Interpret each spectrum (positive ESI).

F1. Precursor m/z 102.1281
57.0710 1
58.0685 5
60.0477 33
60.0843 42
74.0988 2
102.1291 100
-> Ion formula probably C6H16N+. It comes off at 471 s.

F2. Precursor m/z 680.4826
369.3506 3
439.2017 5 C26H32O4P+
495.2658 17 C30H40O4P+
551.3272 20 C34H48O4P+
607.3900 29 C38H56O4P+ (C4H11N lost)
663.4544 100 C42H64O4P+ (NH3 lost)
680.4743 18 C42H67NO4P+ precursor
-> Likely Tris(2,4-di-tert-butylphenyl)phosphate, CC(C)(C)c1ccc(OP(=O)(Oc2ccc(C(C)(C)C)cc2C(C)(C)C)Oc2ccc(C(C)(C)C)cc2C(C)(C)C)c(C(C)(C)C)c1 (C42H63O4P, [M+NH4]+). It comes off at 474 s.
Candidates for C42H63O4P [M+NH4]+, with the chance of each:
Tris(2,4-di-tert-butylphenyl)phosphate, CC(C)(C)c1ccc(OP(=O)(Oc2ccc(C(C)(C)C)cc2C(C)(C)C)Oc2ccc(C(C)(C)C)cc2C(C)(C)C)c(C(C)(C)C)c1 73%
tris(3,5-ditert-butylphenyl) phosphate, CC(C)(C)c1cc(OP(=O)(Oc2cc(C(C)(C)C)cc(C(C)(C)C)c2)Oc2cc(C(C)(C)C)cc(C(C)(C)C)c2)cc(C(C)(C)C)c1 4%
none of these 23%

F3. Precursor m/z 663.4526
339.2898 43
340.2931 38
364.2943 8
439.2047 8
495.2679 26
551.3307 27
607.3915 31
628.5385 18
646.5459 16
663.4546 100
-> Ion formula probably C42H64O4P+. A better scan would help confirm this. It comes off at 476 s.

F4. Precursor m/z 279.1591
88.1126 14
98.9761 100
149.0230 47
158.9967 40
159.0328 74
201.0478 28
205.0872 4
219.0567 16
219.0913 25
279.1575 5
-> Ion formula probably C16H23O4+. May be an in-source fragment. Some main peaks are unassigned, so the spectrum may be mixed. It comes off at 478 s.

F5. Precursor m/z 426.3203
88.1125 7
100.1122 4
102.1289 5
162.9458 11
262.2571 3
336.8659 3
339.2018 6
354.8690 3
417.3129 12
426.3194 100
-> Small ions: 102.1289 C6H16N+, 100.1122 C6H14N+, 88.1125 C5H14N+. Formula: undetermined. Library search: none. It comes off at 479 s.

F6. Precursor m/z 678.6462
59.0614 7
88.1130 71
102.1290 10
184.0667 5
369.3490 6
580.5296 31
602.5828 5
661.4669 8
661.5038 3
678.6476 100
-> Small ions: 88.1130 C5H14N+, 59.0614 C2H7N2+. Formula: undetermined. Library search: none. It comes off at 480 s.

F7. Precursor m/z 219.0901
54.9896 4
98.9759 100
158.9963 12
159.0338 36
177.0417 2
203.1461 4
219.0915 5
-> Reads as metal adduct ion. It comes off at 481 s.

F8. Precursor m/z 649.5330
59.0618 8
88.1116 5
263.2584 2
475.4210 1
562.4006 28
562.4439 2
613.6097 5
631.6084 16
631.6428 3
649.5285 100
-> Ion formula probably C42H74KO2+. This ion alone may not settle the call. It comes off at 484 s.

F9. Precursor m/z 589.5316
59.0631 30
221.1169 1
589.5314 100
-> The ion is C37H69N2O3+. This ion alone may not settle the call. It comes off at 487 s.

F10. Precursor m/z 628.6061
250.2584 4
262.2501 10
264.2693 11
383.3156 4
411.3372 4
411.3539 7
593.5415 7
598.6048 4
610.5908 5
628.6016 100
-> Ion formula probably C42H78NO2+. This ion alone may not settle the call. It comes off at 487 s.

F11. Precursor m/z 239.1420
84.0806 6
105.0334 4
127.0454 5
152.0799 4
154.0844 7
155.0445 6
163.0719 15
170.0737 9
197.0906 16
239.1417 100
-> Formula: undetermined. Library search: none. It comes off at 489 s.

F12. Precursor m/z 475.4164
85.1024 3
107.0495 61 C7H7O+
121.0647 3
149.0591 77 C9H9O2+
163.1117 19 C11H15O+
167.0699 27 C9H11O3+
205.1208 5
363.1652 4
419.3521 100 C27H47O3+ (C4H8 lost)
475.4148 71 C31H55O3+ precursor
-> [M+H]+ of C31H54O3; a weak lead is octadecyl 3-(3-tert-butyl-4-hydroxyphenyl)propanoate, CCCCCCCCCCCCCCCCCCOC(=O)CCc1ccc(O)c(C(C)(C)C)c1 or something close to it. It comes off at 489 s.
Candidates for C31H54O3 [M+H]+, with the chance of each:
octadecyl 3-(3-tert-butyl-4-hydroxyphenyl)propanoate, CCCCCCCCCCCCCCCCCCOC(=O)CCc1ccc(O)c(C(C)(C)C)c1 58%
tetradecyl 3-(3,5-ditert-butyl-4-hydroxyphenyl)propanoate, CCCCCCCCCCCCCCOC(=O)CCc1cc(C(C)(C)C)c(O)c(C(C)(C)C)c1 6%
octadecan-2-yl 3-(3-tert-butyl-4-hydroxyphenyl)propanoate, CCCCCCCCCCCCCCCCC(C)OC(=O)CCc1ccc(O)c(C(C)(C)C)c1 4%
octadecyl 3-(2-tert-butyl-4-hydroxyphenyl)propanoate, CCCCCCCCCCCCCCCCCCOC(=O)CCc1ccc(O)cc1C(C)(C)C 4%
none of these 28%

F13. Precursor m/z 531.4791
107.0491 24 C7H7O+
149.0592 42 C9H9O2+
163.1108 7
167.0700 20 C9H11O3+
205.1232 4 C13H17O2+
219.1713 3
419.3521 83 C27H47O3+
473.9004 2
475.4136 100 C31H55O3+ (C4H8 lost)
531.4778 27 C35H63O3+ precursor
-> Likely Irganox 1076, CCCCCCCCCCCCCCCCCCOC(=O)CCc1cc(C(C)(C)C)c(O)c(C(C)(C)C)c1 or a close isomer (C35H62O3, [M+H]+). It comes off at 489 s.
Candidates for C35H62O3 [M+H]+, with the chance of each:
Irganox 1076, CCCCCCCCCCCCCCCCCCOC(=O)CCc1cc(C(C)(C)C)c(O)c(C(C)(C)C)c1 77%
none of these 23%

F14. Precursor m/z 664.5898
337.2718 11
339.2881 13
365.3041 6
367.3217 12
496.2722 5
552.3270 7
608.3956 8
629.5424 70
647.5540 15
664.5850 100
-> The ion is C41H78NO5+. It comes off at 490 s.

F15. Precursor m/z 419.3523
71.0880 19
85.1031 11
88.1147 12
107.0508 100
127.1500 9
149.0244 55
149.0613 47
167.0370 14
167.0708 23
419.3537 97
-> Ion formula probably C27H47O3+. May be an in-source fragment. It comes off at 491 s.

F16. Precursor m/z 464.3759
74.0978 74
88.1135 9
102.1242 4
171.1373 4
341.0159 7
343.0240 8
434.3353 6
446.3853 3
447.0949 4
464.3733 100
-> Ion formula probably C28H50NO4+. A better scan would help confirm this. It comes off at 491 s.

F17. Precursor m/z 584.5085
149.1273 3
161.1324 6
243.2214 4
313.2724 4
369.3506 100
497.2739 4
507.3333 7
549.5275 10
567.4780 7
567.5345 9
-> Small ions: 161.1324 C12H17+. Formula candidates: C38H66NO3+ (score 0.22, explains 40%). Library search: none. It comes off at 492 s.

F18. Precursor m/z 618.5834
88.0763 6 C4H10NO+
88.1129 75 C5H14N+
228.2705 7 C15H34N+
249.1037 2
265.2737 3
618.5807 100 C38H77NNaO3+ precursor
-> A weak lead: Cer 38:0;O2, C38H77NO3, [M+Na]+. This ion alone may not settle the call. It comes off at 492 s.

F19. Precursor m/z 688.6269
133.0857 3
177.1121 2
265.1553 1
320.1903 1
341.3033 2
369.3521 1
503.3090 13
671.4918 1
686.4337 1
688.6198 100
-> Ion formula probably C42H83NNaO4+. This ion alone may not settle the call. It comes off at 494 s.

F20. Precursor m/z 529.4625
57.0714 1
147.0435 13 C9H7O2+
165.0544 25 C9H9O3+
203.1057 10 C13H15O2+
221.1167 29 C13H17O3+
259.1685 33 C17H23O2+
277.1799 5 C17H25O3+
473.3989 14 C31H53O3+ (C4H8 lost)
529.4617 100 C35H61O3+ precursor
-> [M+H]+ of C35H60O3; a weak lead is CCCCCCCCCCCCCCCCCCOC(=O)C=Cc1cc(C(C)(C)C)c(O)c(C(C)(C)C)c1 or something close to it. Likely class: Fatty Acyls. It comes off at 499 s.
Candidates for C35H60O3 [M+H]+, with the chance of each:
CCCCCCCCCCCCCCCCCCOC(=O)C=Cc1cc(C(C)(C)C)c(O)c(C(C)(C)C)c1 69%
none of these 31%

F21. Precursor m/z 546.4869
147.0431 7 C9H7O2+
165.0541 13 C9H9O3+
203.1068 6 C13H15O2+
221.1169 18 C13H17O3+
259.1698 23 C17H23O2+
277.1797 4
473.4001 10 C31H53O3+ (C4H11N lost)
529.4628 100 C35H61O3+ (NH3 lost)
546.4896 10 C35H64NO3+ precursor
-> [M+NH4]+ of C35H60O3; a weak lead is CCCCCCCCCCCCCCCCCCOC(=O)C=Cc1cc(C(C)(C)C)c(O)c(C(C)(C)C)c1 or something close to it. It comes off at 502 s.
Candidates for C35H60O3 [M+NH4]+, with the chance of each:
CCCCCCCCCCCCCCCCCCOC(=O)C=Cc1cc(C(C)(C)C)c(O)c(C(C)(C)C)c1 67%
none of these 33%

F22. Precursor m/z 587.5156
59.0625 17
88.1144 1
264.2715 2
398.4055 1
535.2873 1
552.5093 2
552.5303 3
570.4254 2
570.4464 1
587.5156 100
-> The ion is C37H67N2O3+. This ion alone may not settle the call. It comes off at 502 s.

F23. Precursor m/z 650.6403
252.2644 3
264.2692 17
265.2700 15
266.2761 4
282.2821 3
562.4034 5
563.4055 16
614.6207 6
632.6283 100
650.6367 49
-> Ion formula probably C42H82NO3+. The selected precursor is its M+2 isotope peak. It comes off at 502 s.

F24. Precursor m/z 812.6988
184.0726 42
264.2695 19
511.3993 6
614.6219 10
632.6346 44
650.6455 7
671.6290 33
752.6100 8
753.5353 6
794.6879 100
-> Losses from the precursor: H2O to 794.6879, C6H12O6 to 632.6346. Formula: undetermined. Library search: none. It comes off at 503 s.

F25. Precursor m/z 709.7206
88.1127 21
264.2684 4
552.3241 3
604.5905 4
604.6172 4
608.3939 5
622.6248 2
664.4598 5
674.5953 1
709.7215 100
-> Small ions: 88.1127 C5H14N+. Formula candidates: C45H93N2O3+ (score 0.16, explains 49%). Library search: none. It comes off at 508 s.

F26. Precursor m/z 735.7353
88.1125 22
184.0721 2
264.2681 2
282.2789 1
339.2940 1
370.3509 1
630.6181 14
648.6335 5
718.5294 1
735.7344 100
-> Small ions: 88.1125 C5H14N+. Formula candidates: C47H95N2O3+ (score 0.26, explains 52%). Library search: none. It comes off at 508 s.

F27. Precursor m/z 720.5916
147.1162 3
184.0736 3
299.1976 3
335.2209 3
369.3513 100 C27H45+
370.3563 4
579.5349 42 C37H71O4+
667.5443 4
685.5513 11
720.5898 60 C47H78NO4+ precursor
-> Tentatively CCCCCC(O)C=CC1C(=O)C=CC1CC=CCCCC(=O)OC1CCC2(C)C(=CCC3C2CCC2(C)C(C(C)CCCC(C)C)CCC32)C1 (C47H74O4, [M+NH4]+). It comes off at 510 s.
Candidates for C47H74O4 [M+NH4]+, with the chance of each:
CCCCCC(O)C=CC1C(=O)C=CC1CC=CCCCC(=O)OC1CCC2(C)C(=CCC3C2CCC2(C)C(C(C)CCCC(C)C)CCC32)C1 55%
none of these 45%

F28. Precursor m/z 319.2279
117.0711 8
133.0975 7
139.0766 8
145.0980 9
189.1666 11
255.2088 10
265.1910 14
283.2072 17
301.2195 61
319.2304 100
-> Losses from the precursor: 2 H2O to 283.2072. Small ions: 139.0766 C8H11O2+, 117.0711 C9H9+. Formula: undetermined. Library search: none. It comes off at 512 s.

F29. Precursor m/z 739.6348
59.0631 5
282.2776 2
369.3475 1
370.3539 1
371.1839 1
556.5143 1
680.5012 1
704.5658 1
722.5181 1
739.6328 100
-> The ion is C47H83N2O4+. This ion alone may not settle the call. It comes off at 513 s.

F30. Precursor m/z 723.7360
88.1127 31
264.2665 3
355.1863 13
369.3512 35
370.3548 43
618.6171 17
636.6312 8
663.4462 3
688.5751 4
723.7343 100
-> Small ions: 88.1127 C5H14N+. Formula candidates: C46H95N2O3+ (score 0.46, explains 53%). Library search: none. It comes off at 518 s.

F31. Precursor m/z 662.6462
252.2668 2
262.2543 9 C18H32N+
264.2689 25 C18H34N+
278.2851 2
282.2816 4 C18H36NO+
429.3736 2
445.3688 2
626.6250 8 C43H80NO+ (2 H2O lost)
644.6335 100 C43H82NO2+ (H2O lost)
662.6448 34 C43H84NO3+ precursor
-> A weak lead: Cer 43:2;O2, C43H83NO3, [M+H]+. It comes off at 520 s.

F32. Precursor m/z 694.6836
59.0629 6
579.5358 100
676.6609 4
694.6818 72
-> Reads as inorganic or metal-containing ion. It comes off at 520 s.

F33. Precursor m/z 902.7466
293.2117 10 C18H29O3+
575.5046 33 C37H67O4+
603.4639 3 C37H63O6+
605.4779 40 C37H65O6+
629.4781 57 C39H65O6+
631.4895 3
815.7019 2
867.7102 6 C55H95O7+ (H2O + NH3 lost)
885.7174 12 C55H97O8+ (NH3 lost)
902.7447 100 C55H100NO8+ precursor
-> Ion formula probably C55H100NO8+. It comes off at 521 s.

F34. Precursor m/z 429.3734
149.0947 3
163.1119 4 C11H15O+
165.0908 23 C10H13O2+
175.1135 2
177.0919 2 C11H13O2+
191.1070 3 C12H15O2+
205.1201 3
219.1388 2 C14H19O2+
401.3444 2 C27H45O2+ (C2H4 lost)
429.3734 100 C29H49O2+ precursor
-> The ion is C29H49O2+. A better scan would help confirm this. It comes off at 530 s.
Candidates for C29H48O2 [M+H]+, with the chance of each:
Cc1c(C)c2c(c(C)c1O)C=CC(C)(CCCC(C)CCCC(C)CCCC(C)C)O2 22%
C=C(C)C(CCC(C)CCCC(C)C)CCC1(C)CCc2c(C)c(O)c(C)c(C)c2O1 3%
none of these 75%

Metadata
Organism or sample type: Rattus norvegicus
Method: RP LC-QTOF
Material: plasma
Project: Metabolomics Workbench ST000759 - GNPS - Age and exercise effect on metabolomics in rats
